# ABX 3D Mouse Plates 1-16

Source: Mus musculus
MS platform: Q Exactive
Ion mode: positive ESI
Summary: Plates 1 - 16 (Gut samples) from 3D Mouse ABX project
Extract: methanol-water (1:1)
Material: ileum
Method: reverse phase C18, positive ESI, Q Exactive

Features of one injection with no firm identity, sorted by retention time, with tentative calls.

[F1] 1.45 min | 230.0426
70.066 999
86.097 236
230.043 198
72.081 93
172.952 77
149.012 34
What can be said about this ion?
Probably not a sample metabolite as such: iron adduct ion, FeC9H18OS+. This scan alone may not settle the call. Estimated probability 0.72.

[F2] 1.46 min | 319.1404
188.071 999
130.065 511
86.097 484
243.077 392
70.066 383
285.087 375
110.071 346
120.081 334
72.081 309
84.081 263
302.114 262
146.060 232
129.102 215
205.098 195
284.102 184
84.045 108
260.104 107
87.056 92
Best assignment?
[M+H]+ of C15H18N4O4; probably Asn-Trp, NC(=O)CC(N)C(=O)NC(Cc1c[nH]c2ccccc12)C(=O)O or a near isomer. Likely class: Carboxylic acids and derivatives. Estimated probability 0.74.
Annotated peaks: 70.066 = C4H8N+; 72.081 = C4H10N+; 84.045 = C4H6NO+; 84.081 = C5H10N+; 86.097 = C5H12N+; 87.056 = C3H7N2O+; 110.071 = C5H8N3+; 120.081 = C8H10N+; 130.065 = C9H8N+; 146.060 = C9H8NO+; 188.071 = C11H10NO2+; 205.098 = C11H13N2O2+; 243.077 = C13H11N2O3+; 260.104 = C13H14N3O3+; 302.114 = C15H16N3O4+
Possible structures for C15H18N4O4 [M+H]+ (probability): 0.74 Asn-Trp, NC(=O)CC(N)C(=O)NC(Cc1c[nH]c2ccccc12)C(=O)O; 0.26 not listed

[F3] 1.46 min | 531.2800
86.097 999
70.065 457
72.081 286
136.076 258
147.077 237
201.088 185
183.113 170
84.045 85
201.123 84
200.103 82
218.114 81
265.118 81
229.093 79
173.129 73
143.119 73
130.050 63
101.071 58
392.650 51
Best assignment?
Low-mass fragments fit 173.129 C8H17N2O2+, 147.077 C5H11N2O3+, 143.119 C7H15N2O+, 136.076 C8H10NO+, 130.050 C5H8NO3+, 101.071 C4H9N2O+, 86.097 C5H12N+, 84.045 C4H6NO+, 72.081 C4H10N+, 70.065 C4H8N+. Formula: undetermined. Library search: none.

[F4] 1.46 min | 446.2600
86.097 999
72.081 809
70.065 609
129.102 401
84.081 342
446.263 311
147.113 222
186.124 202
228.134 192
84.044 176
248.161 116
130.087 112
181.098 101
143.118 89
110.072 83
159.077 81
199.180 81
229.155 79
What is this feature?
Likely formula C19H35N5O7 ([M+H]+, ion C19H36N5O7+). This scan alone may not settle the call. Estimated probability 0.87.
Annotated peaks: 70.065 = C4H8N+; 72.081 = C4H10N+; 84.044 = C4H6NO+; 84.081 = C5H10N+; 86.097 = C5H12N+; 110.072 = C5H8N3+; 130.087 = C6H12NO2+; 143.118 = C7H15N2O+; 147.113 = C6H15N2O2+; 159.077 = C6H11N2O3+; 181.098 = C9H13N2O2+; 186.124 = C8H16N3O2+; 199.180 = C11H23N2O+; 228.134 = C10H18N3O3+; 229.155 = C11H21N2O3+; 248.161 = C10H22N3O4+; 446.263 = C19H36N5O7+ precursor
Possible structures for C19H35N5O7 [M+H]+ (probability): 0.08 CC(C)CC(NC(=O)C(CO)NC(=O)C(CCC(N)=O)NC(=O)C(N)C(C)C)C(=O)O (in silico); 0.04 CCC(C)C(NC(=O)C(CO)NC(=O)C(CCC(N)=O)NC(=O)C(N)C(C)C)C(=O)O (in silico); 0.88 not listed

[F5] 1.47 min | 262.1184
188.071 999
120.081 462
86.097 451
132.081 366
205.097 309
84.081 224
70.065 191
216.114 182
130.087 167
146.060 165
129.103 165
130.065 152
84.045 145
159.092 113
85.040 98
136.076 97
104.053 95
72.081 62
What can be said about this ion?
[M+H]+ of C13H15N3O3; probably Glycyl-tryptophan, NCC(=O)NC(Cc1c[nH]c2ccccc12)C(=O)O or a near isomer. Likely class: Carboxylic acids and derivatives. Estimated probability 0.73.
Annotated peaks: 70.065 = C4H8N+; 72.081 = C4H10N+; 84.045 = C4H6NO+; 84.081 = C5H10N+; 85.040 = C3H5N2O+; 86.097 = C5H12N+; 120.081 = C8H10N+; 130.065 = C9H8N+; 130.087 = C6H12NO2+; 132.081 = C9H10N+; 136.076 = C8H10NO+; 146.060 = C9H8NO+; 159.092 = C10H11N2+; 188.071 = C11H10NO2+; 205.097 = C11H13N2O2+; 216.114 = C12H14N3O+
Possible structures for C13H15N3O3 [M+H]+ (probability): 0.73 Glycyl-tryptophan, NCC(=O)NC(Cc1c[nH]c2ccccc12)C(=O)O; 0.27 not listed

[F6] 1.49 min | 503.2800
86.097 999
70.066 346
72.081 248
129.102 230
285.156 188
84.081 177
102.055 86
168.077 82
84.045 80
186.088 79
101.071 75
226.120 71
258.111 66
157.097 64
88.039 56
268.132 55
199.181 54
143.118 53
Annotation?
Low-mass fragments fit 143.118 C7H15N2O+, 102.055 C4H8NO2+, 101.071 C4H9N2O+, 88.039 C3H6NO2+, 86.097 C5H12N+, 84.081 C5H10N+, 84.045 C4H6NO+, 72.081 C4H10N+, 70.066 C4H8N+. Formula: undetermined. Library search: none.

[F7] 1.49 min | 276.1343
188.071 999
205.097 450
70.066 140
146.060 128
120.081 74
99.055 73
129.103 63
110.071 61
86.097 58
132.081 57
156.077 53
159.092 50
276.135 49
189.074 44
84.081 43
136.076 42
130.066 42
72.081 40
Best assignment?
[M+H]+ of C14H17N3O3; probably Alanyl-tryptophan, CC(N)C(=O)NC(Cc1c[nH]c2ccccc12)C(=O)O or a near isomer. Likely class: Carboxylic acids and derivatives. Estimated probability 0.72.
Annotated peaks: 70.066 = C4H8N+; 84.081 = C5H10N+; 86.097 = C5H12N+; 99.055 = C4H7N2O+; 110.071 = C5H8N3+; 120.081 = C8H10N+; 130.066 = C9H8N+; 132.081 = C9H10N+; 136.076 = C8H10NO+; 146.060 = C9H8NO+; 156.077 = C6H10N3O2+; 159.092 = C10H11N2+; 188.071 = C11H10NO2+; 205.097 = C11H13N2O2+; 276.135 = C14H18N3O3+ precursor
Possible structures for C14H17N3O3 [M+H]+ (probability): 0.72 Alanyl-tryptophan, CC(N)C(=O)NC(Cc1c[nH]c2ccccc12)C(=O)O; 0.28 not listed

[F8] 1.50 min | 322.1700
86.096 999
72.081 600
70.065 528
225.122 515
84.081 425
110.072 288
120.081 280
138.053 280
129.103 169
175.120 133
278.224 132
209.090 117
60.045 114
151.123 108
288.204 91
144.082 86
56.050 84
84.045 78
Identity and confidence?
Low-mass fragments fit 151.123 C9H15N2+, 144.082 C10H10N+, 120.081 C8H10N+, 110.072 C5H8N3+, 86.096 C5H12N+, 84.081 C5H10N+, 84.045 C4H6NO+, 72.081 C4H10N+, 70.065 C4H8N+, 60.045 C2H6NO+, 56.050 C3H6N+. Formula: undetermined. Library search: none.

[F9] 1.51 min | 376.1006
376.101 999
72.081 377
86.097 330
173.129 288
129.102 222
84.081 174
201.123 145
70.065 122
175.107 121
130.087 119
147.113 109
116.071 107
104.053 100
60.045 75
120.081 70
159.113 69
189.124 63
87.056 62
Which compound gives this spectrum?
Low-mass fragments fit 173.129 C8H17N2O2+, 159.113 C7H15N2O2+, 147.113 C6H15N2O2+, 130.087 C6H12NO2+, 120.081 C8H10N+, 116.071 C5H10NO2+, 87.056 C3H7N2O+, 86.097 C5H12N+, 84.081 C5H10N+, 72.081 C4H10N+, 70.065 C4H8N+, 60.045 C2H6NO+. Formula: undetermined. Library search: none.

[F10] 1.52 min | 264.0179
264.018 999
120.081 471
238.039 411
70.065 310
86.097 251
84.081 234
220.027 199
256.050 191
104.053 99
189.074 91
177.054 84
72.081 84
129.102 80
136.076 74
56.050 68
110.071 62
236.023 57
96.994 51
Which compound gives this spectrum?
Mass differences fit CO to 236.023, CO2 to 220.027. Low-mass fragments fit 70.065 C4H8N+, 56.050 C3H6N+. Formula: undetermined. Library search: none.

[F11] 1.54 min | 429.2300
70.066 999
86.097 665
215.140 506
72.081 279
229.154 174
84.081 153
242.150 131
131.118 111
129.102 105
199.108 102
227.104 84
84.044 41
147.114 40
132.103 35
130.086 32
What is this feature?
Best ion formula, uncertain: C17H34N4NaO7+. This ion alone may not settle the call. Estimated probability 0.61.
Annotated peaks: 70.066 = C4H8N+; 72.081 = C4H10N+; 84.044 = C4H6NO+; 84.081 = C5H10N+; 86.097 = C5H12N+; 131.118 = C6H15N2O+; 199.108 = C9H15N2O3+; 215.140 = C10H19N2O3+; 229.154 = C11H21N2O3+; 242.150 = C11H20N3O3+

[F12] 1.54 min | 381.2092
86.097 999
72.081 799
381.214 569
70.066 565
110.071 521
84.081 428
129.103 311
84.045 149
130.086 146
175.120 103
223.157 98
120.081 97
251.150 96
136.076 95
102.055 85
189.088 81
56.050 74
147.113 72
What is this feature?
Low-mass fragments fit 147.113 C6H15N2O2+, 136.076 C8H10NO+, 130.086 C6H12NO2+, 120.081 C8H10N+, 110.071 C5H8N3+, 102.055 C4H8NO2+, 86.097 C5H12N+, 84.081 C5H10N+, 84.045 C4H6NO+, 72.081 C4H10N+, 70.066 C4H8N+, 56.050 C3H6N+. Formula: undetermined. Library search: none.

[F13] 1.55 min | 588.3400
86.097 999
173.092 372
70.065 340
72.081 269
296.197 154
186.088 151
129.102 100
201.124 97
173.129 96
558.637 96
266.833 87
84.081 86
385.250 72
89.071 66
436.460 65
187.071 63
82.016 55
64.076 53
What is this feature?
Low-mass fragments fit 173.129 C8H17N2O2+, 173.092 C7H13N2O3+, 89.071 C3H9N2O+, 86.097 C5H12N+, 84.081 C5H10N+, 72.081 C4H10N+, 70.065 C4H8N+. Formula: undetermined. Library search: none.

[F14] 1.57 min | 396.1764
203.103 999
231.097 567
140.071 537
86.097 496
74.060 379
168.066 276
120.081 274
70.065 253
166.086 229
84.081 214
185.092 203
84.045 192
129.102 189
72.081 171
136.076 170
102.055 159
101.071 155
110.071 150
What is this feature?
[M+H]+ of C18H25N3O7; a weak lead is Thr-Glu-Phe, CC(O)C(N)C(=O)NC(CCC(=O)O)C(=O)NC(Cc1ccccc1)C(=O)O or something close to it. Likely class: Carboxylic acids and derivatives. Estimated probability 0.68.
Annotated peaks: 70.065 = C4H8N+; 72.081 = C4H10N+; 74.060 = C3H8NO+; 84.045 = C4H6NO+; 84.081 = C5H10N+; 86.097 = C5H12N+; 101.071 = C4H9N2O+; 102.055 = C4H8NO2+; 110.071 = C5H8N3+; 120.081 = C8H10N+; 136.076 = C8H10NO+; 140.071 = C7H10NO2+; 166.086 = C9H12NO2+; 168.066 = C8H10NO3+; 185.092 = C8H13N2O3+; 203.103 = C8H15N2O4+; 231.097 = C9H15N2O5+
Possible structures for C18H25N3O7 [M+H]+ (probability): 0.68 Thr-Glu-Phe, CC(O)C(N)C(=O)NC(CCC(=O)O)C(=O)NC(Cc1ccccc1)C(=O)O; 0.07 Glu-Thr-Phe, CC(O)C(NC(=O)C(N)CCC(=O)O)C(=O)NC(Cc1ccccc1)C(=O)O; 0.25 not listed

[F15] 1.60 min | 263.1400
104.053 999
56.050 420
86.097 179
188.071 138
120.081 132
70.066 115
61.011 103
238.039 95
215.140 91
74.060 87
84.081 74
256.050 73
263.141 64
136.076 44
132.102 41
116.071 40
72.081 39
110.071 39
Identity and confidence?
The ion is C14H19N2O3+. This scan alone may not settle the call. Much of the strong signal is not assigned to this ion.

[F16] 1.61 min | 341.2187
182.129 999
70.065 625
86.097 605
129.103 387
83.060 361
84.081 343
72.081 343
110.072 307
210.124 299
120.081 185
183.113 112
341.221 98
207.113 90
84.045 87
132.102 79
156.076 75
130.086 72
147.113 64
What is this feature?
Best ion formula, uncertain: C16H29N4O4+. This ion alone may not settle the call. Estimated probability 0.85.
Annotated peaks: 70.065 = C4H8N+; 72.081 = C4H10N+; 83.060 = C4H7N2+; 84.045 = C4H6NO+; 84.081 = C5H10N+; 86.097 = C5H12N+; 110.072 = C5H8N3+; 120.081 = C8H10N+; 130.086 = C6H12NO2+; 132.102 = C6H14NO2+; 147.113 = C6H15N2O2+; 156.076 = C6H10N3O2+; 182.129 = C9H16N3O+; 183.113 = C9H15N2O2+; 207.113 = C11H15N2O2+; 210.124 = C10H16N3O2+; 341.221 = C16H29N4O4+ precursor

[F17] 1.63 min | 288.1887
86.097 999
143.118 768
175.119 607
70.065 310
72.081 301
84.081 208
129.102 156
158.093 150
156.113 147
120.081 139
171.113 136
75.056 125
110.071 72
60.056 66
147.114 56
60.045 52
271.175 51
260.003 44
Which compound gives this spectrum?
Low-mass fragments fit 86.097 C5H12N+, 84.081 C5H10N+, 75.056 C2H7N2O+, 72.081 C4H10N+, 70.065 C4H8N+, 60.045 C2H6NO+. Formula: undetermined. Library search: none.

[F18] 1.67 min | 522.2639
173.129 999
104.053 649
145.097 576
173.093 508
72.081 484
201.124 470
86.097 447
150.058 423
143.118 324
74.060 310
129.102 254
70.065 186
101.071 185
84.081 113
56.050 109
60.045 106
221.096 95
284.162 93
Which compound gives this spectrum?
Low-mass fragments fit 173.129 C8H17N2O2+, 173.093 C7H13N2O3+, 145.097 C6H13N2O2+, 101.071 C4H9N2O+, 86.097 C5H12N+, 84.081 C5H10N+, 74.060 C3H8NO+, 72.081 C4H10N+, 70.065 C4H8N+, 60.045 C2H6NO+, 56.050 C3H6N+. Ranked ion formulas (unconfirmed): C26H40N3O6S+ (score 0.29, explains 100%). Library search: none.

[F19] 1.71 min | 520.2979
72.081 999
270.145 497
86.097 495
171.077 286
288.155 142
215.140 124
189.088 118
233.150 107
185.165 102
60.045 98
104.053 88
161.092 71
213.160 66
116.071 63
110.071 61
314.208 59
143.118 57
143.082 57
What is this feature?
[M+H]+ of C22H41N5O9; a weak lead is Seryl-Threonyl-Valyl-Leucyl-Threonine, CC(C)CC(NC(=O)C(NC(=O)C(NC(=O)C(N)CO)C(C)O)C(C)C)C(=O)NC(C(=O)O)C(C)O or something close to it. Likely class: Carboxylic acids and derivatives. Estimated probability 0.51.
Annotated peaks: 60.045 = C2H6NO+; 72.081 = C4H10N+; 86.097 = C5H12N+; 110.071 = C5H8N3+; 116.071 = C5H10NO2+; 143.082 = C6H11N2O2+; 143.118 = C7H15N2O+; 161.092 = C6H13N2O3+; 171.077 = C7H11N2O3+; 185.165 = C10H21N2O+; 189.088 = C7H13N2O4+; 213.160 = C11H21N2O2+; 215.140 = C10H19N2O3+; 233.150 = C10H21N2O4+; 270.145 = C12H20N3O4+; 288.155 = C12H22N3O5+; 314.208 = C15H28N3O4+
Possible structures for C22H41N5O9 [M+H]+ (probability): 0.51 Seryl-Threonyl-Valyl-Leucyl-Threonine, CC(C)CC(NC(=O)C(NC(=O)C(NC(=O)C(N)CO)C(C)O)C(C)C)C(=O)NC(C(=O)O)C(C)O; 0.49 not listed

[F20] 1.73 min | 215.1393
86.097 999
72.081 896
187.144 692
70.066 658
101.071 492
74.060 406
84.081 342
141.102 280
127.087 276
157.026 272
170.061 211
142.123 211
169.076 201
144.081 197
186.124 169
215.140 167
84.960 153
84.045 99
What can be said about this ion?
Likely formula C10H18N2O3 ([M+H]+, ion C10H19N2O3+). Estimated probability 0.86.
Annotated peaks: 70.066 = C4H8N+; 72.081 = C4H10N+; 74.060 = C3H8NO+; 84.045 = C4H6NO+; 84.081 = C5H10N+; 86.097 = C5H12N+; 101.071 = C4H9N2O+; 127.087 = C6H11N2O+; 141.102 = C7H13N2O+; 142.123 = C8H16NO+; 144.081 = C10H10N+; 187.144 = C9H19N2O2+; 215.140 = C10H19N2O3+ precursor
Possible structures for C10H18N2O3 [M+H]+ (probability): 0.12 CC(C)CC1NC(=O)C(C(C)O)NC1=O; 0.05 3-butan-2-yl-6-(1-hydroxyethyl)piperazine-2,5-dione, CCC(C)C1NC(=O)C(C(C)O)NC1=O (in silico); 0.83 not listed

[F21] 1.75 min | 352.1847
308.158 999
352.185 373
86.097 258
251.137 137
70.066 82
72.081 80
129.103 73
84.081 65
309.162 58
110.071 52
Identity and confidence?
Best ion formula, uncertain: C15H27N3NaO5+. Estimated probability 0.59.
Annotated peaks: 70.066 = C4H8N+; 72.081 = C4H10N+; 84.081 = C5H10N+; 86.097 = C5H12N+; 110.071 = C5H8N3+; 251.137 = C11H20N2NaO3+; 308.158 = C13H23N3NaO4+; 352.185 = C15H27N3NaO5+ precursor

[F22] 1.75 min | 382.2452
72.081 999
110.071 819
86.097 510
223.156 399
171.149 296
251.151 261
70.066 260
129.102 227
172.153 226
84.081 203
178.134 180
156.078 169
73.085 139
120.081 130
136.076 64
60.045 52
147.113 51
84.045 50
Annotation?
[M+H]+ of C18H31N5O4; a weak lead is CCC(C)C(NC(=O)C(Cc1cnc[nH]1)NC(=O)C(N)CC(C)C)C(=O)O or something close to it. Likely class: Polypeptides. Estimated probability 0.52.
Annotated peaks: 60.045 = C2H6NO+; 70.066 = C4H8N+; 72.081 = C4H10N+; 84.045 = C4H6NO+; 84.081 = C5H10N+; 86.097 = C5H12N+; 110.071 = C5H8N3+; 120.081 = C8H10N+; 136.076 = C8H10NO+; 147.113 = C6H15N2O2+; 156.078 = C6H10N3O2+; 171.149 = C9H19N2O+; 178.134 = C10H16N3+; 223.156 = C11H19N4O+; 251.151 = C12H19N4O2+

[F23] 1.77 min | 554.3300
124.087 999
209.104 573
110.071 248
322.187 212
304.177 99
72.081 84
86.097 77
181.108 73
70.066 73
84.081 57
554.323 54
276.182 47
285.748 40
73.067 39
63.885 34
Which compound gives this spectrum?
Likely formula C25H43N7O7 ([M+H]+, ion C25H44N7O7+). Likely class: Polypeptides. Estimated probability 0.78.
Annotated peaks: 70.066 = C4H8N+; 72.081 = C4H10N+; 84.081 = C5H10N+; 86.097 = C5H12N+; 110.071 = C5H8N3+; 124.087 = C6H10N3+; 209.104 = C9H13N4O2+

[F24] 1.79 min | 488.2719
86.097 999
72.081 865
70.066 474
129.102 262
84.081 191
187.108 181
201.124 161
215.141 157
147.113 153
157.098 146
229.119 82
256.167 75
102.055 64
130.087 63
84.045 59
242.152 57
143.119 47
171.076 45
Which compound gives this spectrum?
Best ion formula, uncertain: C21H38N5O8+. Estimated probability 0.68.
Annotated peaks: 70.066 = C4H8N+; 72.081 = C4H10N+; 84.045 = C4H6NO+; 84.081 = C5H10N+; 86.097 = C5H12N+; 102.055 = C4H8NO2+; 130.087 = C6H12NO2+; 143.119 = C7H15N2O+; 147.113 = C6H15N2O2+; 157.098 = C7H13N2O2+; 171.076 = C7H11N2O3+; 187.108 = C8H15N2O3+; 201.124 = C9H17N2O3+; 229.119 = C10H17N2O4+

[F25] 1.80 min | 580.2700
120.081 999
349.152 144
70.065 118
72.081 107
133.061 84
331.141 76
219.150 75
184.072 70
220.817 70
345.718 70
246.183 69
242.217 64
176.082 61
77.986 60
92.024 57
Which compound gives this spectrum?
Low-mass fragments fit 120.081 C8H10N+, 92.024 C4H2N3+, 72.081 C4H10N+, 70.065 C4H8N+. Formula: undetermined. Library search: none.
